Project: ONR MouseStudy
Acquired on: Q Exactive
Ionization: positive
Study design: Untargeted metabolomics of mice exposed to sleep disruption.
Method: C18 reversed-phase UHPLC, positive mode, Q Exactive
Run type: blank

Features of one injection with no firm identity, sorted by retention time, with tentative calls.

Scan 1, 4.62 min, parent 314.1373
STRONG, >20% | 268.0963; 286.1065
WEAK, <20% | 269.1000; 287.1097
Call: Likely Coumarin 314, CCOC(=O)c1cc2cc3c4c(c2oc1=O)CCCN4CCC3 (C18H19NO4, [M+H]+). Likely class: Coumarins and derivatives. A better scan would help confirm this.
Possible structures for C18H19NO4 [M+H]+ (probability): Coumarin 314, CCOC(=O)c1cc2cc3c4c(c2oc1=O)CCCN4CCC3 (81%) | not listed (19%)
Peak formulas, by exact mass: 268.0963 C16H14NO3+ (C2H6O lost) | 286.1065 C16H16NO4+ (C2H4 lost)

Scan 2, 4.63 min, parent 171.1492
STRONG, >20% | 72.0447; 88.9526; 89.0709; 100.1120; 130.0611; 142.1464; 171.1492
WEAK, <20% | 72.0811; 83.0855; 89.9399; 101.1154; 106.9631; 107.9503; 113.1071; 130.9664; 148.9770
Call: C9H19N2O+; most likely C9H18N2O as [M+H]+. No structure assigned.
Possible structures for C9H18N2O [M+H]+ (probability): 2-amino-N-cyclohexylpropanamide, CC(N)C(=O)NC1CCCCC1 (25%) | 1-Cyclohexyl-3-ethylurea, CCNC(=O)NC1CCCCC1 (12%) | not listed (63%)
Peak formulas, by exact mass: 72.0447 C3H6NO+ (C6H13N lost) | 72.0811 C4H10N+ (C5H9NO lost) | 83.0855 C6H11+ (C3H8N2O lost) | 89.0709 C3H9N2O+ (C6H10 lost) | 100.1120 C6H14N+ (C3H5NO lost) | 113.1071 C6H13N2+ (C3H6O lost) | 171.1492 C9H19N2O+ (precursor)

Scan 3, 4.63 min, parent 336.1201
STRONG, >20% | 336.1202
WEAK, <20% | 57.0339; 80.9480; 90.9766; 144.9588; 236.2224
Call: Ion formula probably C18H19NNaO4+.
